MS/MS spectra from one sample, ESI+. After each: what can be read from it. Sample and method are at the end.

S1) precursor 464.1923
288.1595 Th, 100 = C17H22NO3+ loss of C6H8O6
203.0708 Th, 90 = C12H11O3+
267.0971 Th, 52
351.0496 Th, 30
289.1628 Th, 21
137.0601 Th, 18 = C8H9O2+
329.0675 Th, 9
204.0740 Th, 9
397.0551 Th, 8
268.1002 Th, 6
ID: C23H30NO9+; most likely C23H29NO9 as [M+H]+. No structure assigned. Likely class: Organooxygen compounds. A better scan would help confirm this. Estimated probability 0.92. Retention time: 3.4 min.
Structure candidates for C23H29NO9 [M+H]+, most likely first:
- COc1cc(C=CC=CC(=O)N2CCCCC2)ccc1OC1OC(C(=O)O)C(O)C(O)C1O (in silico), p=19%
- COc1ccc(C=CC=CC(=O)N2CCCCC2)cc1OC1OC(C(=O)O)C(O)C(O)C1O (in silico), p=3%
- something else, p=78%

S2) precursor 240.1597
205.1228 Th, 100 = C13H17O2+ loss of H2O + NH3
163.0755 Th, 56 = C10H11O2+ loss of C3H11NO
159.1170 Th, 37 = C12H15+ loss of CH7NO3
206.1261 Th, 15
240.1597 Th, 8 = C13H22NO3+ (precursor)
222.1491 Th, 7 = C13H20NO2+ loss of H2O
177.0914 Th, 6 = C11H13O2+ loss of C2H9NO
164.0791 Th, 6
107.0493 Th, 4 = C7H7O+ loss of C6H15NO2
160.1203 Th, 4
ID: [M+NH4]+ of C13H18O3, probably 2-Hydroxyibuprofen, CC(C(=O)O)c1ccc(CC(C)(C)O)cc1. Estimated probability 0.82. Retention time: 3.4 min.
Structure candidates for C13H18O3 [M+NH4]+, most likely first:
- 2-Hydroxyibuprofen, CC(C(=O)O)c1ccc(CC(C)(C)O)cc1, p=82%
- something else, p=18%

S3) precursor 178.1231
178.1230 Th, 100 = C11H16NO+ (precursor)
119.0494 Th, 39 = C8H7O+ loss of C3H9N
58.0657 Th, 14 = C3H8N+ loss of C8H8O
155.9749 Th, 8
88.0217 Th, 6
174.9851 Th, 6
91.0543 Th, 6 = C7H7+ loss of C4H9NO
55.0319 Th, 5
120.0533 Th, 4
102.9128 Th, 4
ID: Composition C11H16NO+; not identified further. A better scan would help confirm this. Estimated probability 0.98. Retention time: 3.4 min.
Structure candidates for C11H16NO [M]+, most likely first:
- (2-formylphenyl)methyl-trimethylazanium, C[N+](C)(C)Cc1ccccc1C=O, p=26%
- trimethyl(phenacyl)azanium, C[N+](C)(C)CC(=O)c1ccccc1, p=16%
- (3-formylphenyl)methyl-trimethylazanium, C[N+](C)(C)Cc1cccc(C=O)c1, p=8%
- (4-formylphenyl)methyl-trimethylazanium, C[N+](C)(C)Cc1ccc(C=O)cc1, p=5%
- something else, p=45%

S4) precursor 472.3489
59.0496 Th, 100 = C3H7O+
103.0755 Th, 46 = C5H11O2+
89.0598 Th, 32 = C4H9O2+
147.1019 Th, 17 = C7H15O3+
101.0600 Th, 15 = C5H9O2+
126.1285 Th, 11
161.1177 Th, 11 = C8H17O3+
90.9768 Th, 10
133.0863 Th, 10 = C6H13O3+
117.0915 Th, 9 = C6H13O2+
ID: Ion formula probably C22H50NO9+. Estimated probability 0.61. Retention time: 3.5 min.
Structure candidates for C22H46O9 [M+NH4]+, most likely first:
- CCCCCOCCOCCOCCOCCOCCOCCOCCOCCOC, p=11%
- something else, p=89%

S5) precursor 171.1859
100.1122 Th, 100 = C6H14N+ loss of C4H9N
142.1468 Th, 47
88.9527 Th, 17
171.1858 Th, 13 = C10H23N2+ (precursor)
72.0811 Th, 10 = C4H10N+ loss of C6H13N
113.1076 Th, 10 = C6H13N2+ loss of C4H10
101.1156 Th, 7
130.9669 Th, 5
148.9770 Th, 5
86.0966 Th, 4 = C5H12N+ loss of C5H11N
ID: C10H23N2+; most likely C10H22N2 as [M+H]+. No structure assigned. Estimated probability 0.89. Retention time: 3.5 min.
Structure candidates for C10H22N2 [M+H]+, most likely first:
- N,N,N',N'-tetraethylethene-1,2-diamine, CCN(C=CN(CC)CC)CC, p=17%
- something else, p=83%

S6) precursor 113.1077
71.0295 Th, 100
96.0809 Th, 88 = C6H10N+ loss of NH3
70.0655 Th, 67 = C4H8N+ loss of C2H5N
85.0763 Th, 44 = C4H9N2+ loss of C2H4
113.1076 Th, 42 = C6H13N2+ (precursor)
72.0811 Th, 33 = C4H10N+ loss of C2H3N
72.9375 Th, 32
80.0347 Th, 20
69.0451 Th, 18 = C3H5N2+ loss of C3H8
62.0243 Th, 16
ID: Composition C6H13N2+; not identified further. Estimated probability 1.00. Retention time: 3.5 min.

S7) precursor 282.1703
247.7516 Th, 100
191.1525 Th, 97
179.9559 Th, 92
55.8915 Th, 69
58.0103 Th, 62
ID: Ion formula probably C15H24NO4+. Retention time: 3.5 min.

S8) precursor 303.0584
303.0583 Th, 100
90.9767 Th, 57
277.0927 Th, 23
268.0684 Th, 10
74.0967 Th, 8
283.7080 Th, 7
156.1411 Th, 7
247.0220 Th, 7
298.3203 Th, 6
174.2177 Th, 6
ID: Reads as inorganic or metal-containing ion. A better scan would help confirm this. Estimated probability 0.78. Retention time: 3.5 min.

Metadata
Organism: Homo sapiens
MS platform: Q Exactive
Study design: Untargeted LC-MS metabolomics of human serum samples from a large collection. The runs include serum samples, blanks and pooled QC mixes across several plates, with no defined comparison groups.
Material: serum
Study: U19 T1000 Serum Untargeted Metabolomics
Keywords: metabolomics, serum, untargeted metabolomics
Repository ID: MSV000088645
